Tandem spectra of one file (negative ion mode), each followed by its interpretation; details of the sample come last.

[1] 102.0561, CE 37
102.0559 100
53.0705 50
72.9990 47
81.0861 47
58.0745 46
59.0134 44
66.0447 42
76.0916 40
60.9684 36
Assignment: Ion C4H8NO2-, likely [M-H]- of C4H9NO2; structure open. Some main peaks are unassigned, so the spectrum may be mixed. RT 4.0 min.

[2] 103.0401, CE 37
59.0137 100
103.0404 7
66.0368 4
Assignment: Composition C4H7O3-; not identified further. A better scan would help confirm this. RT 3.9 min.
Peak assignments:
  59.0137: C2H3O2- (loss of C2H4O)
  103.0404: C4H7O3- precursor

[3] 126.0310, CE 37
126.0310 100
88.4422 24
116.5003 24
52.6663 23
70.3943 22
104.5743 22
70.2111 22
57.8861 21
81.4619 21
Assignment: Best ion formula, uncertain: C4H4N3O2-. A better scan would help confirm this. Some main peaks are unassigned, so the spectrum may be mixed. RT 4.0 min.

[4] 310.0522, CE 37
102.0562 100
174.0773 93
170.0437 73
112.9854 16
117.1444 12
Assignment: Ranked ion formulas (unconfirmed): C8H12N3O10-, score 0.13. RT 4.0 min.

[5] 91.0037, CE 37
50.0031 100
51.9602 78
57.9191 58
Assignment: Best ion formula, uncertain: C2H3O4-. RT 3.9 min.

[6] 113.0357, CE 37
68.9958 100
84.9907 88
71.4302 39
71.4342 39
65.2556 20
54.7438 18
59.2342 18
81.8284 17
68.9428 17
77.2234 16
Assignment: Best ion formula, uncertain: C4H5N2O2-. Some main peaks are unassigned, so the spectrum may be mixed. The spectrum may be mixed. RT 3.9 min.

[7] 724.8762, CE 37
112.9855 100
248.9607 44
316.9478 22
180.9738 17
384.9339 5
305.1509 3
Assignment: Likely salt cluster ion: C11H7O18F6Na8-. RT 3.9 min.

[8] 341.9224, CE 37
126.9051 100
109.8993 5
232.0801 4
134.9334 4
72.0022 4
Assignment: Reads as inorganic or metal-containing ion. RT 4.0 min.

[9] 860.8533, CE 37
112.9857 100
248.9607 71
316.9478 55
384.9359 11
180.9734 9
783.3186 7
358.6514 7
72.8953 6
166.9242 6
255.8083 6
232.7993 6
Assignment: Likely salt cluster ion: C13H9O22F6Na10-. RT 3.9 min.

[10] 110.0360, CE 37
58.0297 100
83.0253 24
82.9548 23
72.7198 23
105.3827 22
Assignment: Ion C4H4N3O-, likely [M-H]- of C4H5N3O; structure open. RT 4.0 min.

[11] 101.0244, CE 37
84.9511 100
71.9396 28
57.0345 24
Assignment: Composition C4H5O3-; not identified further. The spectrum may be mixed. RT 4.0 min.

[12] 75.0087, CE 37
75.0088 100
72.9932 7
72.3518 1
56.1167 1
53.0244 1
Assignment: Composition C2H3O3-; not identified further. May be an in-source fragment. RT 3.8 min.

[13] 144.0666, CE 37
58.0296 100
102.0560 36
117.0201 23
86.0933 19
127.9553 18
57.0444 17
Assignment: Ion C6H10NO3-, likely [M-H]- of C6H11NO3; structure open. A better scan would help confirm this. RT 4.0 min.
Peak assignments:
  58.0296: C2H4NO- (loss of C4H6O2)
  102.0560: C4H8NO2- (loss of C2H2O)
Possible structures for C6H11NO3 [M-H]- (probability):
  32% 4-acetamidobutanoate, CC(=O)NCCCC(=O)O
  68% not listed

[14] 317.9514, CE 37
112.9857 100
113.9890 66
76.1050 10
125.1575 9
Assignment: Reads as inorganic or metal-containing ion. A better scan would help confirm this. RT 3.8 min.

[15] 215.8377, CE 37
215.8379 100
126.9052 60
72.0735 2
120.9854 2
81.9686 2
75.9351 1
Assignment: Reads as inorganic or metal-containing ion. RT 4.0 min.

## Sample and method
Species: Mus musculus
MS platform: Thermo Q Exactive Plus Orbitrap
Sample metadata: time: 60 min after glutamine; treatment: 5 mM glutamine resupply after glutamine-free medium; genotype: GLS2 knockout; material: primary hepatocytes; chromatography: Other; HILICpak VT50 2D column (150 mm x 2.0 mm, 5 µm particle size, Shodex, Japan)
Study: GLS2KO vs WT mouse hepatocytes
